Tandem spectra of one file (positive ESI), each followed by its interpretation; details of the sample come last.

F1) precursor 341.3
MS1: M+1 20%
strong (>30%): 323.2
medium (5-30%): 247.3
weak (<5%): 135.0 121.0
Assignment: Tentative composition C23H33O2+. The call may need more than this one scan. Eluted at 71.0 min. CE 35.

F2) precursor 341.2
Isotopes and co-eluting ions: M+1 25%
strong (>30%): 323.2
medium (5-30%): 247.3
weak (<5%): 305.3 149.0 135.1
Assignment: Tentative composition C23H33O2+. The call may need more than this one scan. Eluted at 71.1 min. CE 35.

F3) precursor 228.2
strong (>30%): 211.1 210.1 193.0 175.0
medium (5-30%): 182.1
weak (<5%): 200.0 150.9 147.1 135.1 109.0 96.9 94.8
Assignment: Tentative composition C13H26NO2+. The call may need more than this one scan. Eluted at 70.2 min. CE 35.

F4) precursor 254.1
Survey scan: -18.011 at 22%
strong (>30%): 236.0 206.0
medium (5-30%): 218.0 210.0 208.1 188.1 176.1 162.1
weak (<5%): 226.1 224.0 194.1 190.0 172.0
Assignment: Tentative composition C12H16NO5+. The call may need more than this one scan. Eluted at 70.9 min. CE 35.

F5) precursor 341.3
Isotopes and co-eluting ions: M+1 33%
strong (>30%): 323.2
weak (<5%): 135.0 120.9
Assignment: Tentative composition C23H33O2+. The call may need more than this one scan. Eluted at 70.5 min. CE 35.

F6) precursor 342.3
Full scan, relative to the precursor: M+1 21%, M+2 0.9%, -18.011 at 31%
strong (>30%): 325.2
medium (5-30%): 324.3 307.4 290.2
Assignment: Tentative composition C20H40NO3+. The call may need more than this one scan. Eluted at 70.3 min. CE 35.

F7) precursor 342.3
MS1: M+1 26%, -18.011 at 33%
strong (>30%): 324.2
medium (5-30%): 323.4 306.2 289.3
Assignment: Tentative composition C20H40NO3+. The call may need more than this one scan. Eluted at 70.8 min. CE 35.

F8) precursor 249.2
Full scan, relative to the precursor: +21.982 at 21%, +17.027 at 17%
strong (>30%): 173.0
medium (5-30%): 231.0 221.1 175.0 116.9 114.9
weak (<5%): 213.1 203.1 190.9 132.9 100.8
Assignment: Tentative composition C13H29O4+. The call may need more than this one scan. Eluted at 71.2 min. CE 35.

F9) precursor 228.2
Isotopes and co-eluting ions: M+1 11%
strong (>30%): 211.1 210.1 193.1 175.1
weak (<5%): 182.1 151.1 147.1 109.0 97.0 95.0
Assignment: Tentative composition C13H26NO2+. The call may need more than this one scan. Eluted at 70.9 min. CE 35.

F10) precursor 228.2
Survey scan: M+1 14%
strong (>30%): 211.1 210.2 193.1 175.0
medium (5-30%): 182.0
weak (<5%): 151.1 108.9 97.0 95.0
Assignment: Tentative composition C13H26NO2+. The call may need more than this one scan. Eluted at 71.0 min. CE 35.

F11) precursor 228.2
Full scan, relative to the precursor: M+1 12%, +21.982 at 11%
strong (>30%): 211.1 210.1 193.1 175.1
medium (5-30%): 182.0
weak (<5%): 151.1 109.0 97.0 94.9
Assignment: Tentative composition C13H26NO2+. The call may need more than this one scan. Eluted at 70.3 min. CE 35.

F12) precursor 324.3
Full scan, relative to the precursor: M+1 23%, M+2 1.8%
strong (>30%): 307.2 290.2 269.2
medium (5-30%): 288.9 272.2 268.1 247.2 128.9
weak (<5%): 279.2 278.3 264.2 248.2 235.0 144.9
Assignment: Tentative composition C20H38NO2+. The call may need more than this one scan. Eluted at 70.5 min. CE 35.

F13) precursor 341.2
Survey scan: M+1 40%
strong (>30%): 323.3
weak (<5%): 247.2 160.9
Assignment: Tentative composition C23H33O2+. The call may need more than this one scan. Eluted at 70.6 min. CE 35.

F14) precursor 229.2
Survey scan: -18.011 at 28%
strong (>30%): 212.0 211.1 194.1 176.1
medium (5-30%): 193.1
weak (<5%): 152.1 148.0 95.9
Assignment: Tentative composition C13H25O3+. The call may need more than this one scan. Eluted at 70.7 min. CE 35.

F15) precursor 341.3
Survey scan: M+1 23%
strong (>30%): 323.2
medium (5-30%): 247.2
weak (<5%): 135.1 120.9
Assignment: Tentative composition C23H33O2+. The call may need more than this one scan. Eluted at 70.0 min. CE 35.

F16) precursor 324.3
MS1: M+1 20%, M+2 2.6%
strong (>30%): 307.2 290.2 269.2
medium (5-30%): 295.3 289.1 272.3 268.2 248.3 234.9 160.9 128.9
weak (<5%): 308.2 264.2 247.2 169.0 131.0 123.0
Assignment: Tentative composition C20H38NO2+. The call may need more than this one scan. Eluted at 70.4 min. CE 35.

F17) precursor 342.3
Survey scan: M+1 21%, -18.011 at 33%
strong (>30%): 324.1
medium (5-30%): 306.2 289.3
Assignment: Tentative composition C20H40NO3+. The call may need more than this one scan. Eluted at 70.7 min. CE 35.

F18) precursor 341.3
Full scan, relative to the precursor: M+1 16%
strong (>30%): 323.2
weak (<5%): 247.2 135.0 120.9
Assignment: Tentative composition C23H33O2+. The call may need more than this one scan. Eluted at 70.3 min. CE 35.

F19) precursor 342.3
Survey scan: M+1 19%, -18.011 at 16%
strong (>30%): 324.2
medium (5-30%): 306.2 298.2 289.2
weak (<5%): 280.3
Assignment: Tentative composition C20H40NO3+. The call may need more than this one scan. Eluted at 70.1 min. CE 35.

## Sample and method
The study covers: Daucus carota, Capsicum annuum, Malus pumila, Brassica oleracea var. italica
MS platform: LTQ-FT (Thermo Fisher Scientific)
Sample metadata: tissue: peeled bulb; isolate: KDRI2022_SE62_KP012; organism: Allium cepa
Project: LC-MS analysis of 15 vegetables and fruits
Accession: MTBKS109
